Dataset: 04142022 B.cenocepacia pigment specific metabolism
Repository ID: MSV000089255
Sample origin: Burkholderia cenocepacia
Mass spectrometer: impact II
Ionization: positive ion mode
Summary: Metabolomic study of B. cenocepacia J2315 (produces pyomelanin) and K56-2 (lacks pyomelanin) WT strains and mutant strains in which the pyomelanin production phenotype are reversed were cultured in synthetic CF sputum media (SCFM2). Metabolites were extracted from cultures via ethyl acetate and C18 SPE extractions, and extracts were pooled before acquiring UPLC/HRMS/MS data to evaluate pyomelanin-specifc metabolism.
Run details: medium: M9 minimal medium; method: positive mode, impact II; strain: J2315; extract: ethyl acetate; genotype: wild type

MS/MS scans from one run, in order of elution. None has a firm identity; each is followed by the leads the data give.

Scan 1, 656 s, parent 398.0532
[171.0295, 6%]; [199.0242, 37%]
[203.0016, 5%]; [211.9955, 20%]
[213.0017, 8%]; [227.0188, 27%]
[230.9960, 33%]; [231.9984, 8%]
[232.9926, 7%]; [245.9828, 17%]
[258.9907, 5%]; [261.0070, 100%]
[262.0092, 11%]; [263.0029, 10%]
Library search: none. Tentative formulas, best first: C16H16NO9S+ (score 0.78, explains 100%). Under C16H16NO9S+: fragment formulas: 261.0070 C9H9O7S+, 199.0242 C8H7O6+.

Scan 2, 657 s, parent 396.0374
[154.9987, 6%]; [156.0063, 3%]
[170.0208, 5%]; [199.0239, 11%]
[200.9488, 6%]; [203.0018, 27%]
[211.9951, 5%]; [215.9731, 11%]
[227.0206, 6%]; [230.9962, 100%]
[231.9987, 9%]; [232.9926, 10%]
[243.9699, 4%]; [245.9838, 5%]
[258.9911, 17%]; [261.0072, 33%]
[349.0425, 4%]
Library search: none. Tentative formulas, best first: C16H14NO9S+ (score 0.60, explains 93%); C11H19NNaO9S2+ (score 0.40, explains 100%). Under C16H14NO9S+: peaks explained: 261.0072 C9H9O7S+, 230.9962 C8H7O6S+, 203.0018 C7H7O5S+. Neutral losses: C6H12O6 to 215.9731.

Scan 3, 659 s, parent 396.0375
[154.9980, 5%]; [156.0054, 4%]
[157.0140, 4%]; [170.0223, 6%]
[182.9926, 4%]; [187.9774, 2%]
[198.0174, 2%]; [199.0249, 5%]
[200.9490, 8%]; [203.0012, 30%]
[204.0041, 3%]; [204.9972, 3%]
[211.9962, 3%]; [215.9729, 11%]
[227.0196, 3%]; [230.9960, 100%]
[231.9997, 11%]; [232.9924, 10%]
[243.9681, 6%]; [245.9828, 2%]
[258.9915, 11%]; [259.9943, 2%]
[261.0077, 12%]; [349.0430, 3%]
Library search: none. Tentative formulas, best first: C16H14NO9S+ (score 0.73, explains 100%). Under C16H14NO9S+: peaks explained: 258.9915 C9H7O7S+, 232.9924 C7H5O9+, 230.9960 C8H7O6S+, 203.0012 C7H7O5S+. Neutral losses: C6H12O6 to 215.9729.

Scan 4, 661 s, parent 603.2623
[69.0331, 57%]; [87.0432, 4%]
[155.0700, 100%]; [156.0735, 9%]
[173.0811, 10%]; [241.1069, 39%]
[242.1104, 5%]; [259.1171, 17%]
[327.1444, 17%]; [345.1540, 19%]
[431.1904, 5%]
Ion C28H43O14+, likely [M+H]+ of C28H42O14; structure open.
Structure candidates, most likely first: CC1CC(=O)OC(C)CC(=O)OC(C)CC(=O)OC(C)CC(=O)OC(C)CC(=O)OC(C)CC(=O)OC(C)CC(=O)O1 as [M+H]+ 0.49; CC(O)CC(=O)OC(C)CC(=O)OC(C)CC(=O)OC(C)CC(=O)OC(C)CC(=O)OC(C)CC(=O)OC(C)CC(=O)O as [M+H-H2O]+ 0.12; something else 0.39

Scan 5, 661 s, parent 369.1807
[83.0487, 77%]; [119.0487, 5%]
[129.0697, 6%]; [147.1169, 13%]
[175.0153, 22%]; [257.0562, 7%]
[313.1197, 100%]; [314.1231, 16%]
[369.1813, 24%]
Main product ions: 313.1197 C15H22O5P+, 257.0562 C11H14O5P+, 175.0153 C6H8O4P+, 147.1169 C11H15+, 129.0697 C10H9+, 83.0487 C5H7O+. Best ion formula, uncertain: C19H30O5P+.
Structure candidates for C19H29O5P [M+H]+, most likely first: CC(C)(C)c1ccc(OP2(=O)OCC3(COC3)CO2)c(C(C)(C)C)c1 (in silico) 0.14; something else 0.86

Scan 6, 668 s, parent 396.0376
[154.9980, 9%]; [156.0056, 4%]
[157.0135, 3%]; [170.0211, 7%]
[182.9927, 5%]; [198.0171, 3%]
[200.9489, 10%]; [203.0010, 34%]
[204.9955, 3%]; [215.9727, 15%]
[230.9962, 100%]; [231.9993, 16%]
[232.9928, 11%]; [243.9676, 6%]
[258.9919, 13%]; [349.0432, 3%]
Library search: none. Tentative formulas, best first: C16H14NO9S+ (score 0.80, explains 100%). Under C16H14NO9S+: main product ions: 258.9919 C9H7O7S+, 232.9928 C7H5O9+, 230.9962 C8H7O6S+, 203.0010 C7H7O5S+.

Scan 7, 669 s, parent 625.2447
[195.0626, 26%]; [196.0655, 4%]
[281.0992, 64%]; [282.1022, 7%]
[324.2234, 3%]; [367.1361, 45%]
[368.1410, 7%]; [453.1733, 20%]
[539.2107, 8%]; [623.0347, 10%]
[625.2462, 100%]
Peaks explained: 281.0992 C12H18NaO6+, 195.0626 C8H12NaO4+. Tentatively CC1CC(=O)OC(C)CC(=O)OC(C)CC(=O)OC(C)CC(=O)OC(C)CC(=O)OC(C)CC(=O)OC(C)CC(=O)O1 (C28H42O14, [M+Na]+).
Structure candidates for C28H42O14 [M+Na]+, most likely first: CC1CC(=O)OC(C)CC(=O)OC(C)CC(=O)OC(C)CC(=O)OC(C)CC(=O)OC(C)CC(=O)OC(C)CC(=O)O1 0.59; CCC1OC(=O)C(CC)OC(=O)C(CC)OC(=O)C(CC)OC(=O)C(CC)OC(=O)C(CC)OC(=O)C(CC)OC1=O 0.06; something else 0.35

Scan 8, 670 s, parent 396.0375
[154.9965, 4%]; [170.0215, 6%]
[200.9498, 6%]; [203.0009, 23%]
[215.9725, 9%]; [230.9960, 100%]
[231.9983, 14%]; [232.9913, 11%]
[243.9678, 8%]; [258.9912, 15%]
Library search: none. Tentative formulas, best first: C16H14NO9S+ (score 0.78, explains 100%). Under C16H14NO9S+: peaks explained: 258.9912 C9H7O7S+, 230.9960 C8H7O6S+, 203.0009 C7H7O5S+.

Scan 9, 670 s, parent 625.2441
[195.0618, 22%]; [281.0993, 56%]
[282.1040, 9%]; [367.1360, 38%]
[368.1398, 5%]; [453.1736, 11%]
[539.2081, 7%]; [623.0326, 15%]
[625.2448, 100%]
Fragments: 281.0993 C12H18NaO6+, 195.0618 C8H12NaO4+. Tentatively CC1CC(=O)OC(C)CC(=O)OC(C)CC(=O)OC(C)CC(=O)OC(C)CC(=O)OC(C)CC(=O)OC(C)CC(=O)O1 (C28H42O14, [M+Na]+).
Structure candidates for C28H42O14 [M+Na]+, most likely first: CC1CC(=O)OC(C)CC(=O)OC(C)CC(=O)OC(C)CC(=O)OC(C)CC(=O)OC(C)CC(=O)OC(C)CC(=O)O1 0.59; CCC1OC(=O)C(CC)OC(=O)C(CC)OC(=O)C(CC)OC(=O)C(CC)OC(=O)C(CC)OC(=O)C(CC)OC1=O 0.06; something else 0.35

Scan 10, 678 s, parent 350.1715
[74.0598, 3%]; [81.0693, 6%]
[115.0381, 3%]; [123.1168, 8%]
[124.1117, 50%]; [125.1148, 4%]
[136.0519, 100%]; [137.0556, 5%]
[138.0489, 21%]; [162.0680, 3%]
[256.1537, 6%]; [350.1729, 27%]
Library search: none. No formula scored well. Fragments with one fitting formula: 124.1117 C8H14N+, 123.1168 C9H15+, 81.0693 C6H9+.

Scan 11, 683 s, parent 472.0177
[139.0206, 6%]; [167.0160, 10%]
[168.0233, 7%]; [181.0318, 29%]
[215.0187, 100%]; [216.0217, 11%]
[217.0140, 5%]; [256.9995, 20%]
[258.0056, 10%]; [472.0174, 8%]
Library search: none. No formula scored well.

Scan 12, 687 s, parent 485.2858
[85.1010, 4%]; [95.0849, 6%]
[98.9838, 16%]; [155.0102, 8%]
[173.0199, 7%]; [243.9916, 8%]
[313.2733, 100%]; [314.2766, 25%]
Fragment formulas: 313.2733 C19H37O3+, 155.0102 C3H8O5P+, 98.9838 H4O4P+. Likely the lipid LPG 16:0 (C22H45O9P, [M+H]+).

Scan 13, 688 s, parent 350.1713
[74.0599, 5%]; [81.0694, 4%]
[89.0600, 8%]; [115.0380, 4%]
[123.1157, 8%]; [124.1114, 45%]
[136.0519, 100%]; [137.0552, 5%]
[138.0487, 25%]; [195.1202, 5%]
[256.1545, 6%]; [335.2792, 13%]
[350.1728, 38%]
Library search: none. No formula scored well. Fragments with one fitting formula: 124.1114 C8H14N+, 89.0600 C4H9O2+.

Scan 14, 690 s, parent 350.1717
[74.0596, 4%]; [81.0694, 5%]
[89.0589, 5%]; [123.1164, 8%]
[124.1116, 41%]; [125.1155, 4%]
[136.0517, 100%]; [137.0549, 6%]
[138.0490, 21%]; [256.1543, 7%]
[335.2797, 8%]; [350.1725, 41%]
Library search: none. No formula scored well. Fragments with one fitting formula: 124.1116 C8H14N+, 123.1164 C9H15+, 89.0589 C4H9O2+.

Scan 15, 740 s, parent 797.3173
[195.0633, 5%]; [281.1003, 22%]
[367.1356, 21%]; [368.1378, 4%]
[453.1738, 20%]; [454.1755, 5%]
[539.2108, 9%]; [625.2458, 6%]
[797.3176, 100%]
Ion C36H54NaO18+, likely [M+Na]+ of C36H54O18; structure open.
Structure candidates for C36H54O18 [M+Na]+, most likely first: CC1CC(=O)OC(C)CC(=O)OC(C)CC(=O)OC(C)CC(=O)OC(C)CC(=O)OC(C)CC(=O)OC(C)CC(=O)OC(C)CC(=O)OC(C)CC(=O)O1 (in silico) 0.18; something else 0.82

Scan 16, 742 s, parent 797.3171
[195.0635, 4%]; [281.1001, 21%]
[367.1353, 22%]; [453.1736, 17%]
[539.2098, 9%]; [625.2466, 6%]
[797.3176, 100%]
Ion C36H54NaO18+, likely [M+Na]+ of C36H54O18; structure open.
Structure candidates for C36H54O18 [M+Na]+, most likely first: CC1CC(=O)OC(C)CC(=O)OC(C)CC(=O)OC(C)CC(=O)OC(C)CC(=O)OC(C)CC(=O)OC(C)CC(=O)OC(C)CC(=O)OC(C)CC(=O)O1 (in silico) 0.18; something else 0.82
